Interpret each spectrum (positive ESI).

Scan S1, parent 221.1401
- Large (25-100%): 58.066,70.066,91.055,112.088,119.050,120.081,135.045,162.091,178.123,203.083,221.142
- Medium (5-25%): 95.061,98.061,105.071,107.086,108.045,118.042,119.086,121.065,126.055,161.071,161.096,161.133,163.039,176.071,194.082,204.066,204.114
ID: Tentative composition C11H17N4O+. Confidence 0.65. It comes off at 512 s.
Annotated peaks: 221.142: precursor; 204.114: C11H14N3O+ (NH3 lost); 162.091: C10H12NO+ (CH5N3 lost); 161.071: C9H9N2O+ (C2H8N2 lost); 121.065: C8H9O+; 120.081: C8H10N+; 119.086: C9H11+; 119.050: C8H7O+; 118.042: C8H6O+•; 112.088: C5H10N3+; 108.045: C6H6NO+; 107.086: C8H11+; 105.071: C8H9+; 98.061: C5H8NO+; 95.061: C5H7N2+; 91.055: C7H7+; 70.066: C4H8N+; 58.066: C3H8N+

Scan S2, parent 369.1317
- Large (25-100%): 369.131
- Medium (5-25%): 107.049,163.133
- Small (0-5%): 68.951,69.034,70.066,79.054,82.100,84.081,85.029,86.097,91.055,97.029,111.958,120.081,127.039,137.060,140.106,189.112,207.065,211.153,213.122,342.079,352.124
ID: Low-mass fragments fit 120.081 C8H10N+, 107.049 C7H7O+, 97.029 C5H5O2+, 91.055 C7H7+, 86.097 C5H12N+, 85.029 C4H5O2+, 84.081 C5H10N+, 79.054 C6H7+, 70.066 C4H8N+, 69.034 C4H5O+. It comes off at 512 s.

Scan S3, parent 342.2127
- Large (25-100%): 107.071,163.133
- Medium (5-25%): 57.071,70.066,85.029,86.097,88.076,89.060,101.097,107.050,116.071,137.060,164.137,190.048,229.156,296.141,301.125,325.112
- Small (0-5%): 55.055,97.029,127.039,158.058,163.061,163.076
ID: [M+NH4]+ of C14H28O8; probably CCCCOCCOCCOC1OC(CO)C(O)C(O)C1O or a near isomer. Class: Organooxygen compounds. Confidence 0.73. It comes off at 512 s.
Chance of each structure for C14H28O8 [M+NH4]+: CCCCOCCOCCOC1OC(CO)C(O)C(O)C1O (73%); other (27%)
Annotated peaks: 163.133: C8H19O3+; 163.076: C10H11O2+; 163.061: C6H11O5+; 137.060: C8H9O2+; 127.039: C6H7O3+; 107.071: C4H11O3+; 107.050: C7H7O+; 101.097: C6H13O+; 97.029: C5H5O2+; 89.060: C4H9O2+; 85.029: C4H5O2+; 57.071: C4H9+; 55.055: C4H7+

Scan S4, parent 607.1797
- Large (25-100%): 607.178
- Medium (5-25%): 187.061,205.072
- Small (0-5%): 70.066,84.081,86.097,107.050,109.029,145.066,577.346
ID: Low-mass fragments fit 109.029 C6H5O2+, 107.050 C7H7O+, 86.097 C5H12N+, 84.081 C5H10N+. It comes off at 512 s.

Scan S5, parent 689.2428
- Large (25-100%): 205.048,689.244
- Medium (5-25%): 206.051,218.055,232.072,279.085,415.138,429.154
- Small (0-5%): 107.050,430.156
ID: Likely formula C32H42O15 ([M+Na]+, ion C32H42NaO15+). Confidence 0.80. It comes off at 512 s.
Chance of each structure for C32H42O15 [M+Na]+: COc1cc(C(O)C(CO)Oc2c(OC)cc(C(O)C(CO)Oc3c(OC)cc(C(O)C(O)CO)cc3OC)cc2OC)ccc1O (in silico) (13%); other (87%)
Annotated peaks: 689.244: precursor; 429.154: C21H26NaO8+; 415.138: C20H24NaO8+; 279.085: C12H16NaO6+; 205.048: C9H10NaO4+; 107.050: C7H7O+

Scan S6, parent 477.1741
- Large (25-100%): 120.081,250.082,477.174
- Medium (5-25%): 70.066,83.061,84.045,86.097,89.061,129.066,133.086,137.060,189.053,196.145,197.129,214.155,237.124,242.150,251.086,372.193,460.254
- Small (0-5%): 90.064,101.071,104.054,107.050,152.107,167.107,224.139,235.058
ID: Candidate ion formulas, none certain: C20H25N6O8+ (77% of fragment height). Low-mass fragments fit 129.066 C5H9N2O2+, 120.081 C8H10N+, 107.050 C7H7O+, 101.071 C4H9N2O+, 89.061 C4H9O2+, 86.097 C5H12N+, 84.045 C4H6NO+, 83.061 C4H7N2+. It comes off at 513 s.

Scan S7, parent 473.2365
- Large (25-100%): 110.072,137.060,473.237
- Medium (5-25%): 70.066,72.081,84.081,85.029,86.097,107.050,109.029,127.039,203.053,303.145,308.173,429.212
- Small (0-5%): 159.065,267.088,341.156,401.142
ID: Low-mass fragments fit 127.039 C6H7O3+, 110.072 C5H8N3+, 109.029 C6H5O2+, 107.050 C7H7O+, 86.097 C5H12N+, 85.029 C4H5O2+, 84.081 C5H10N+, 72.081 C4H10N+, 70.066 C4H8N+. It comes off at 513 s.

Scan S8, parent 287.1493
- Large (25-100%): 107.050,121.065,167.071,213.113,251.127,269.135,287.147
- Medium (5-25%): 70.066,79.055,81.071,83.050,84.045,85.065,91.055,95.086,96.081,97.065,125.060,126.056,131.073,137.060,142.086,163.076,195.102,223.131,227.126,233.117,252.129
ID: Precursor loses 3 H2O to 233.117. Low-mass fragments fit 126.056 C6H8NO2+, 125.060 C7H9O2+, 121.065 C8H9O+, 107.050 C7H7O+, 97.065 C6H9O+, 96.081 C6H10N+, 95.086 C7H11+, 91.055 C7H7+, 85.065 C5H9O+, 84.045 C4H6NO+, 83.050 C5H7O+, 79.055 C6H7+, 70.066 C4H8N+. It comes off at 513 s.

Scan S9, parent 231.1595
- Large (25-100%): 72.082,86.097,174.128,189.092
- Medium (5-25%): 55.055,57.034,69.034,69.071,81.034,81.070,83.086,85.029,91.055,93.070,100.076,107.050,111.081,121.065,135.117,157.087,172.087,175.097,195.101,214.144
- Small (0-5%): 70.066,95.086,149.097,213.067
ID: Precursor loses C4H8 to 175.097, C3H9N to 172.087. Low-mass fragments fit 157.087 C8H13O3+, 111.081 C7H11O+, 86.097 C5H12N+, 85.029 C4H5O2+, 83.086 C6H11+, 81.070 C6H9+, 72.082 C4H10N+, 55.055 C4H7+. It comes off at 513 s.

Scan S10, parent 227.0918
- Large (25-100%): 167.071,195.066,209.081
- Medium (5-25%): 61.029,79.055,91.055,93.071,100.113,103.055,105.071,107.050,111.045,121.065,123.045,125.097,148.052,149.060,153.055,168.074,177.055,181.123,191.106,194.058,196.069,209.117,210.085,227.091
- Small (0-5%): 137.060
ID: Likely formula C11H14O5 ([M+H]+, ion C11H15O5+). Confidence 0.84. It comes off at 514 s.
Annotated peaks: 227.091: precursor; 209.081: C11H13O4+ (H2O lost); 195.066: C10H11O4+ (CH4O lost); 194.058: C10H10O4+•; 177.055: C10H9O3+ (CH6O2 lost); 167.071: C9H11O3+ (C2H4O2 lost); 153.055: C8H9O3+ (C3H6O2 lost); 149.060: C9H9O2+ (C2H6O3 lost); 148.052: C9H8O2+•; 137.060: C8H9O2+ (C3H6O3 lost); 125.097: C8H13O+; 123.045: C7H7O2+; 121.065: C8H9O+; 111.045: C6H7O2+; 107.050: C7H7O+; 105.071: C8H9+; 103.055: C8H7+; 93.071: C7H9+; 91.055: C7H7+; 79.055: C6H7+; 61.029: C2H5O2+

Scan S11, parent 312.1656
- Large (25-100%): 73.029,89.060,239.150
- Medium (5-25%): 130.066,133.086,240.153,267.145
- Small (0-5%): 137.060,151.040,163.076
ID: Likely formula C12H22O8 ([M+NH4]+, ion C12H26NO8+). Confidence 0.72. It comes off at 514 s.
Chance of each structure for C12H22O8 [M+NH4]+: O=COCCOCCOCCOCCOCCOC=O (in silico) (18%); other (82%)
Annotated peaks: 267.145: C11H23O7+ (CH3NO lost); 239.150: C10H23O6+ (C2H3NO2 lost); 163.076: C10H11O2+; 151.040: C8H7O3+; 137.060: C8H9O2+; 133.086: C6H13O3+; 89.060: C4H9O2+; 73.029: C3H5O2+

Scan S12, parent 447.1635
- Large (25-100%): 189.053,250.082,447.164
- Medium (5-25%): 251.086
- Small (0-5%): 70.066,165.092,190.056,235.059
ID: Tentatively COc1cc(C(O)C(CO)Oc2c(OC)cc(CC(O)CO)cc2OC)ccc1O (C21H28O9, [M+Na]+). Class: Dibenzylbutane lignans. Confidence 0.66. It comes off at 514 s.
Chance of each structure for C21H28O9 [M+Na]+: COc1cc(C(O)C(CO)Oc2c(OC)cc(CC(O)CO)cc2OC)ccc1O (66%); COc1cc(C(O)C(CO)Oc2c(OC)cc(C(C)O)cc2OC)cc(OC)c1O (7%); other (27%)
Annotated peaks: 447.164: precursor; 250.082: C11H15NaO5+•; 235.059: C10H12NaO5+; 189.053: C9H10NaO3+; 165.092: C10H13O2+

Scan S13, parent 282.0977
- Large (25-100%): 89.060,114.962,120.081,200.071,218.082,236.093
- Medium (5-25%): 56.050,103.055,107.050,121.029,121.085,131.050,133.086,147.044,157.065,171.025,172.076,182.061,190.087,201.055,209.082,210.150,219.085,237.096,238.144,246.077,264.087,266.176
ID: [M+H]+ of C13H15NO6; probably 2-[(1-carboxy-2-phenylethyl)amino]butanedioic acid, O=C(O)CC(NC(Cc1ccccc1)C(=O)O)C(=O)O or a near isomer. Class: Carboxylic acids and derivatives. Confidence 0.75. It comes off at 514 s.
Annotated peaks: 264.087: C13H14NO5+ (H2O lost); 246.077: C13H12NO4+ (2 H2O lost); 236.093: C12H14NO4+ (CH2O2 lost); 218.082: C12H12NO3+ (CH2O2 + H2O lost); 209.082: C11H13O4+ (C2H3NO2 lost); 201.055: C12H9O3+ (CH7NO3 lost); 200.071: C12H10NO2+ (CH6O4 lost); 190.087: C11H12NO2+ (C2H4O4 lost); 182.061: C12H8NO+; 172.076: C11H10NO+; 157.065: C11H9O+; 147.044: C9H7O2+; 131.050: C9H7O+; 121.029: C7H5O2+; 120.081: C8H10N+; 107.050: C7H7O+; 103.055: C8H7+; 89.060: C4H9O2+; 56.050: C3H6N+

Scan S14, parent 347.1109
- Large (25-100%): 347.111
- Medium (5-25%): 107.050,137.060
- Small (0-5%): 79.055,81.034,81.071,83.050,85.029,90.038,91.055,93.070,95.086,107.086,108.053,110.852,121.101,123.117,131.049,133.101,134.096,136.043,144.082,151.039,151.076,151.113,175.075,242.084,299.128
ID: Tentative composition C16H20NaO7+. A better scan would help confirm this. Confidence 0.80. It comes off at 515 s.
Annotated peaks: 347.111: precursor; 175.075: C9H12NaO2+; 151.113: C10H15O+; 151.076: C9H11O2+; 151.039: C8H7O3+; 137.060: C8H9O2+; 133.101: C10H13+; 131.049: C9H7O+; 123.117: C9H15+; 121.101: C9H13+; 107.086: C8H11+; 107.050: C7H7O+; 95.086: C7H11+; 93.070: C7H9+; 91.055: C7H7+; 85.029: C4H5O2+; 83.050: C5H7O+; 81.071: C6H9+; 81.034: C5H5O+; 79.055: C6H7+

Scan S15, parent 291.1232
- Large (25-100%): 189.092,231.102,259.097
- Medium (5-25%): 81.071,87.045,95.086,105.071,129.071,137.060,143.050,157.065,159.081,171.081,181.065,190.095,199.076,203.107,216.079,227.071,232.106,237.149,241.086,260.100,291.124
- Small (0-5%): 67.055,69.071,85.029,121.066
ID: Likely formula C16H18O5 ([M+H]+, ion C16H19O5+). Confidence 0.87. It comes off at 515 s.
Annotated peaks: 291.124: precursor; 259.097: C15H15O4+ (CH4O lost); 231.102: C14H15O3+ (C2H4O2 lost); 227.071: C14H11O3+ (C2H8O2 lost); 203.107: C13H15O2+ (C3H4O3 lost); 199.076: C13H11O2+ (C3H8O3 lost); 189.092: C12H13O2+; 181.065: C13H9O+; 171.081: C12H11O+; 159.081: C11H11O+; 157.065: C11H9O+; 143.050: C10H7O+; 137.060: C8H9O2+; 129.071: C10H9+; 121.066: C8H9O+; 105.071: C8H9+; 95.086: C7H11+; 87.045: C4H7O2+; 85.029: C4H5O2+; 81.071: C6H9+; 69.071: C5H9+; 67.055: C5H7+

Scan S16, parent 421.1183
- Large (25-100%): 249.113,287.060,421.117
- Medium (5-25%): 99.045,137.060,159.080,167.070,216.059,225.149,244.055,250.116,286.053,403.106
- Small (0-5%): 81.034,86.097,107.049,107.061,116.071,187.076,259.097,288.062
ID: Low-mass fragments fit 107.061 C6H7N2+, 107.049 C7H7O+, 99.045 C5H7O2+, 86.097 C5H12N+, 81.034 C5H5O+. It comes off at 515 s.

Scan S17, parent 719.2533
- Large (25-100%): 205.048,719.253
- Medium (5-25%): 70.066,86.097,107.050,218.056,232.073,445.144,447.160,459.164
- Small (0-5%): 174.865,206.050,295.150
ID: Low-mass fragments fit 107.050 C7H7O+, 86.097 C5H12N+, 70.066 C4H8N+. It comes off at 516 s.

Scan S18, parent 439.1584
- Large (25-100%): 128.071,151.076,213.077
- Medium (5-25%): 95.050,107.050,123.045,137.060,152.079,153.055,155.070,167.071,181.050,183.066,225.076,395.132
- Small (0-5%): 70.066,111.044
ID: Tentative composition C19H28NaO10+. Another ion of the same compound would help confirm this. Confidence 0.55. It comes off at 517 s.
Annotated peaks: 395.132: C17H24NaO9+ (C2H4O lost); 225.076: C11H13O5+; 213.077: C10H13O5+; 183.066: C9H11O4+; 181.050: C9H9O4+; 167.071: C9H11O3+; 155.070: C8H11O3+; 153.055: C8H9O3+; 151.076: C9H11O2+; 137.060: C8H9O2+; 123.045: C7H7O2+; 111.044: C6H7O2+; 107.050: C7H7O+; 95.050: C6H7O+

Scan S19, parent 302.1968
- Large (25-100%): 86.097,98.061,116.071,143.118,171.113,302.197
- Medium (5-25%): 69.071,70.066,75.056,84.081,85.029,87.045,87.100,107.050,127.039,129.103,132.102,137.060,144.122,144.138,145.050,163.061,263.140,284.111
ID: Likely formula C15H27NO5 ([M+H]+, ion C15H28NO5+). A better scan would help confirm this. Confidence 0.84. It comes off at 517 s.
Annotated peaks: 302.197: precursor; 163.061: C6H11O5+; 145.050: C6H9O4+; 144.138: C8H18NO+; 137.060: C8H9O2+; 132.102: C6H14NO2+; 127.039: C6H7O3+; 116.071: C5H10NO2+; 107.050: C7H7O+; 98.061: C5H8NO+; 87.045: C4H7O2+; 86.097: C5H12N+; 85.029: C4H5O2+; 84.081: C5H10N+; 70.066: C4H8N+; 69.071: C5H9+

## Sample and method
Sample origin: Cyrtopodium glutiniferum
Instrument: Q Exactive Plus
Preparation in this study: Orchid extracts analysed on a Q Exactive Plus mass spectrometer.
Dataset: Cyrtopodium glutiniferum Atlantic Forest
